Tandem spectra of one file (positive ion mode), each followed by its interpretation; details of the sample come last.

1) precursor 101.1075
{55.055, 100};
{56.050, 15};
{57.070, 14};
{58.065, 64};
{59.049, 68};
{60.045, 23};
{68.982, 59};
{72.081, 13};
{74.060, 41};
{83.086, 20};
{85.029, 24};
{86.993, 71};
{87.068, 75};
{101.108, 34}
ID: The ion is C5H13N2+. Another ion of the same compound would help confirm this. Much of the strong signal is not assigned to this ion. The spectrum may be mixed. It comes off at 614 s. Energy setting: 32.

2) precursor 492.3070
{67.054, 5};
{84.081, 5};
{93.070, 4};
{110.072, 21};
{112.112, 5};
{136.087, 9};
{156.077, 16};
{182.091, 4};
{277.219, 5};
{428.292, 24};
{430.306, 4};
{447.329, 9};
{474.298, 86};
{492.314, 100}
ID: Ranked ion formulas (unconfirmed): C26H42N3O6+ (score 0.87, explains 76%). The first would be C26H41N3O6 as [M+H]+. If C26H42N3O6+: assigned ions: 474.298 C26H40N3O5+, 430.306 C25H40N3O3+, 428.292 C25H38N3O3+, 156.077 C6H10N3O2+, 136.087 C7H10N3+, 112.112 C7H14N+, 110.072 C5H8N3+, 93.070 C7H9+, 84.081 C5H10N+, 67.054 C5H7+. Losses from the precursor: H2O to 474.298, CH2O2 + H2O to 428.292. It comes off at 612 s. Energy setting: 32.

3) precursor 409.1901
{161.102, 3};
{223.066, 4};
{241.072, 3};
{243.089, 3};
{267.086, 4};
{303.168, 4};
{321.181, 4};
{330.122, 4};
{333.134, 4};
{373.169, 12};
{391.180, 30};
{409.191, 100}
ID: Likely metal adduct ion. It comes off at 612 s. Energy setting: 32.

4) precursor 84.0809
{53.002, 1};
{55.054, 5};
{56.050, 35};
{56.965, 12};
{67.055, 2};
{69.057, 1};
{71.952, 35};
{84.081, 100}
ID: The ion is C5H10N+. A better scan would help confirm this. The spectrum may be mixed. It comes off at 611 s. Energy setting: 32.

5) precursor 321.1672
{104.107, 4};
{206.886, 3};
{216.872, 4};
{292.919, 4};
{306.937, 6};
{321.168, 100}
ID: Tentative composition C16H26NaO5+. A better scan would help confirm this. It comes off at 616 s. Energy setting: 32.

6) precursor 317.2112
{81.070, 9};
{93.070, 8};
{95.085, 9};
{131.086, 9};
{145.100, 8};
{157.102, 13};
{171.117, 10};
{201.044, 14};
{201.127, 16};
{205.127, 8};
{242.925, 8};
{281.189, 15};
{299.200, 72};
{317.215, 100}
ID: Losses from the precursor: H2O to 299.200. Small ions: 171.117 C13H15+, 131.086 C10H11+, 95.085 C7H11+, 93.070 C7H9+, 81.070 C6H9+. It comes off at 613 s. Energy setting: 32.

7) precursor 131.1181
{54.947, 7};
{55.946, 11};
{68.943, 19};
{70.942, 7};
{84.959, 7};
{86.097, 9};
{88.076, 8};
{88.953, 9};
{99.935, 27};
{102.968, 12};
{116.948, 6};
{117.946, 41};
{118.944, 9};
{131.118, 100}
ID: Likely inorganic or metal-containing ion. The spectrum may be mixed. It comes off at 611 s. Energy setting: 32.

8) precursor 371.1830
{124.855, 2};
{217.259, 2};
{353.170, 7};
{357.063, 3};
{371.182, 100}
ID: Tentative composition C20H28NaO5+. A better scan would help confirm this. It comes off at 615 s. Energy setting: 32.

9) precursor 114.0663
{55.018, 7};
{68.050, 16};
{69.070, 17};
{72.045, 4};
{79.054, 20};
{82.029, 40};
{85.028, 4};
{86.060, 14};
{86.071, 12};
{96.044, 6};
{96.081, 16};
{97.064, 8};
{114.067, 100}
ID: The ion is C4H8N3O+. The spectrum may be mixed. It comes off at 611 s. Energy setting: 32.

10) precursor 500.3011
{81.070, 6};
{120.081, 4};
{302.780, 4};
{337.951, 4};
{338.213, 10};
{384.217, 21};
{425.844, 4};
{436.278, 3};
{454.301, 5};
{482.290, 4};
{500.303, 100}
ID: C29H42NO6+; most likely C29H41NO6 as [M+H]+. No structure assigned. It comes off at 614 s. Energy setting: 32.
Fragment ions: 81.070 C6H9+; 120.081 C8H10N+; 384.217 C23H30NO4+ (C6H12O2 lost); 482.290 C29H40NO5+ (H2O lost); 500.303 C29H42NO6+ (precursor)

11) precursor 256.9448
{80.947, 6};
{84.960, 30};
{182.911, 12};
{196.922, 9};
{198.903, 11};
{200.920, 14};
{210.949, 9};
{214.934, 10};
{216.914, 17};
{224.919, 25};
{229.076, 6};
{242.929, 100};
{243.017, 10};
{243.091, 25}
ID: Likely inorganic or metal-containing ion. It comes off at 615 s. Energy setting: 32.

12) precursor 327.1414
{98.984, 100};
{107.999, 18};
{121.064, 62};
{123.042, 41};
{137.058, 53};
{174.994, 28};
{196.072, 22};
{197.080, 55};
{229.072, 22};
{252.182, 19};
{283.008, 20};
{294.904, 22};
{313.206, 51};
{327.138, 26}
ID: Tentative composition C14H24NaO7+. This spectrum alone may not be enough to confirm it. It comes off at 612 s. Energy setting: 32.
Fragment ions: 123.042 C5H8NaO2+; 137.058 C6H10NaO2+ (C8H14O5 lost); 197.080 C10H13O4+ (C4H11NaO3 lost)

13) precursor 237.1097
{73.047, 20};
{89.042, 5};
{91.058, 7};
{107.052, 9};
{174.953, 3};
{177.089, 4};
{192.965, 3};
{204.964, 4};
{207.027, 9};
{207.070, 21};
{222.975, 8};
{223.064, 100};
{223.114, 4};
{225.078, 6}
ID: Likely siloxane background ion. The spectrum may be mixed. It comes off at 613 s. Energy setting: 32.

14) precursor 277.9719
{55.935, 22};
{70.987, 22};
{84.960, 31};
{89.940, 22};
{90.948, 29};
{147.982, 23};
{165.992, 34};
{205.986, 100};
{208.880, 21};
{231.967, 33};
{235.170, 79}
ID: Likely inorganic or metal-containing ion. It comes off at 612 s. Energy setting: 32.

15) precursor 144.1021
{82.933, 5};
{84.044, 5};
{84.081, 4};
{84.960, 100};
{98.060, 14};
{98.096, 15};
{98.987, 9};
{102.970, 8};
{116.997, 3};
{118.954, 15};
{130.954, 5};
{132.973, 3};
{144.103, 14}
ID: The ion is C7H14NO2+. Much of the strong signal is not assigned to this ion. It comes off at 611 s. Energy setting: 32.

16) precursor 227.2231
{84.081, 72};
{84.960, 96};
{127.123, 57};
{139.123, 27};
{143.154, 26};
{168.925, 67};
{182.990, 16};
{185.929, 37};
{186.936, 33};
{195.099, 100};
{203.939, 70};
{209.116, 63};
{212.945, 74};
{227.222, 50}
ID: Tentative composition C12H27N4+. Much of the strong signal is not assigned to this ion. The spectrum may be mixed. It comes off at 615 s. Energy setting: 32.

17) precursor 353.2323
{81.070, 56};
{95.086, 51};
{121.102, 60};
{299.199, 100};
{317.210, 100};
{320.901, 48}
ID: The ion is C20H33O5+. It comes off at 613 s. Energy setting: 32.

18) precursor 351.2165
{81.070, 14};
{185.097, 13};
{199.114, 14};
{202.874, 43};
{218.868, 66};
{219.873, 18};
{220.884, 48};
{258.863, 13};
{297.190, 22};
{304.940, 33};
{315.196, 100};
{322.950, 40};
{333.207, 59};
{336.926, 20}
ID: C20H31O5+; most likely C20H30O5 as [M+H]+. No structure assigned. Much of the strong signal is not assigned to this ion. The spectrum may be mixed. It comes off at 616 s. Energy setting: 32.

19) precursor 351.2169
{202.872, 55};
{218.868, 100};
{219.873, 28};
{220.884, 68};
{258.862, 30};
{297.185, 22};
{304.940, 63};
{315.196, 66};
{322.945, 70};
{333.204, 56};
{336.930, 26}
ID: Tentative composition C20H31O5+. Much of the strong signal is not assigned to this ion. It comes off at 611 s. Energy setting: 32.

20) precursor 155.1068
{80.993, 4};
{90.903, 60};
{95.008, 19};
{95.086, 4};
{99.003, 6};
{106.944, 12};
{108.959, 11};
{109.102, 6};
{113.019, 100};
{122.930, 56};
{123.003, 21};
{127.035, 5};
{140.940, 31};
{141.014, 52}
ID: The ion is C9H15O2+. May be an in-source fragment. Much of the strong signal is not assigned to this ion. The spectrum may be mixed. It comes off at 611 s. Energy setting: 32.

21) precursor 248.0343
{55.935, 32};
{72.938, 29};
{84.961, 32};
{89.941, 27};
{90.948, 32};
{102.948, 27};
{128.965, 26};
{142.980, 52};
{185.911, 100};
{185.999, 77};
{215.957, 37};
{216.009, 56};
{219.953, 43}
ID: Likely inorganic or metal-containing ion. It comes off at 612 s. Energy setting: 32.

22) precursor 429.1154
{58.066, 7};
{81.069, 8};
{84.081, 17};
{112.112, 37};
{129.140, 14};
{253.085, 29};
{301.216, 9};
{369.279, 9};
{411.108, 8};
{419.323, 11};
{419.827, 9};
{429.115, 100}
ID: Ranked ion formulas (unconfirmed): C17H21N2O11+ (score 0.11, explains 39%). Small ions: 112.112 C7H14N+, 84.081 C5H10N+. Commonly read as 84.081 (lysine or pipecolate immonium), though other structures fit. It comes off at 616 s. Energy setting: 32.

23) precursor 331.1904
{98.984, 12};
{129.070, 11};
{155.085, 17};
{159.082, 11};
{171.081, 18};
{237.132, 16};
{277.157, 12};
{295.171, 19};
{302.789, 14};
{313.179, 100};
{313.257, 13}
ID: The ion is C20H27O4+. A better scan would help confirm this. It comes off at 614 s. Energy setting: 32.

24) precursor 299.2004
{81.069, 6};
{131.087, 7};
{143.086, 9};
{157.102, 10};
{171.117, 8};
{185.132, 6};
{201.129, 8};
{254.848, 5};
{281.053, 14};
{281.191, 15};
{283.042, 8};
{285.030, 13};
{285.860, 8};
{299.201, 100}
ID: The ion is C20H27O2+. May be an in-source fragment. The spectrum may be mixed. It comes off at 615 s. Energy setting: 32.

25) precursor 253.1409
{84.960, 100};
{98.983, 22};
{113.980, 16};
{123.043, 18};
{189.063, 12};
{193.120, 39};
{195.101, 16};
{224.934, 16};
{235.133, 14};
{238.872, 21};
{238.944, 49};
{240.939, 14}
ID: Likely inorganic or metal-containing ion. The spectrum may be mixed. It comes off at 611 s. Energy setting: 32.

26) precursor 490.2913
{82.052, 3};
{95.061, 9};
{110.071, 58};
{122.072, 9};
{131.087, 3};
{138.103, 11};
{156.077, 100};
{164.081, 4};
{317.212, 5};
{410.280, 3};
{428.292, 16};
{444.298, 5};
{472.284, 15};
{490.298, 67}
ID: Ranked ion formulas (unconfirmed): C26H40N3O6+ (score 0.86, explains 79%). The first would be C26H39N3O6 as [M+H]+. If C26H40N3O6+: peaks explained: 428.292 C25H38N3O3+, 317.212 C20H29O3+, 156.077 C6H10N3O2+, 138.103 C7H12N3+, 122.072 C6H8N3+, 110.071 C5H8N3+, 95.061 C5H7N2+. It comes off at 612 s. Energy setting: 32.

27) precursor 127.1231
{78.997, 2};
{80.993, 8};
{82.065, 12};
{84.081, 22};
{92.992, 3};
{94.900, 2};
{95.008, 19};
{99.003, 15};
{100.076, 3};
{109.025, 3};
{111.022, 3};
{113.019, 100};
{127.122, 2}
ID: Tentative composition C7H15N2+. This spectrum alone may not be enough to confirm it. Much of the strong signal is not assigned to this ion. The spectrum may be mixed. It comes off at 611 s. Energy setting: 32.

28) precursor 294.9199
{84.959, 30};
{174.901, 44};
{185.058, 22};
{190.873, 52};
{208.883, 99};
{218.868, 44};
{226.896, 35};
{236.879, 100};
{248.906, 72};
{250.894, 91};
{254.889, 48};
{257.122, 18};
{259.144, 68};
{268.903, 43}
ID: Likely inorganic or metal-containing ion. The spectrum may be mixed. It comes off at 614 s. Energy setting: 32.

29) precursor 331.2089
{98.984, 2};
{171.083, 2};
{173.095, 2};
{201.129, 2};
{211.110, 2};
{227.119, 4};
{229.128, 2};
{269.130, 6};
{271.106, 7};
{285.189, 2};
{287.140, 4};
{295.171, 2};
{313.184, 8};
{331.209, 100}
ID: Tentative composition C21H29O3+. What was isolated is the M+2 isotope of that ion. The spectrum may be mixed. It comes off at 615 s. Energy setting: 32.

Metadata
Organism: Homo sapiens
Acquired on: Thermo Q Exactive HF-X Orbitrap
Study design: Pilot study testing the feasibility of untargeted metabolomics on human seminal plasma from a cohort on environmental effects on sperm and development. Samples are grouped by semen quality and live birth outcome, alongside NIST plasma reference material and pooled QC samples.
Clinical group: low semen quality
Birth outcome: Not-live birth
Material: seminal plasma
This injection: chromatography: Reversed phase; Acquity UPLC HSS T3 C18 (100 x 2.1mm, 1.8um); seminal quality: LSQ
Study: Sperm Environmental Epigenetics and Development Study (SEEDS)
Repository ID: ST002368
